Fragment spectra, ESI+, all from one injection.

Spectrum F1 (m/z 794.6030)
strong (>30%): 184.0723 [C5H15NO4P+]
medium (5-30%): 124.9993 [C2H6O4P+] 185.0749 794.6143 [precursor]
weak (<5%): 146.9816 159.8153 162.1322 221.1207 584.3546 790.5786
Call: Probably PC O-38:5, C46H84NO7P, as [M+H]+. It comes off at 491 s.

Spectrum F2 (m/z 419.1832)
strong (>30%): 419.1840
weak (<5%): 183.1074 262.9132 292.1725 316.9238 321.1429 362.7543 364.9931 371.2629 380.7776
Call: Best ion formula, uncertain: C24H28NaO5+. Another ion of the same compound would help confirm this. It comes off at 494 s.

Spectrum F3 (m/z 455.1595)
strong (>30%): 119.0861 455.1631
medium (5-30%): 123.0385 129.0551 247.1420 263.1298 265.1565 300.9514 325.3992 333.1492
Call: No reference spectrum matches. No formula scored well. It comes off at 496 s.

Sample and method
Instrument: maXis 4G
Run type: blank
Dataset: Nobel twin study blood plasma
Accession: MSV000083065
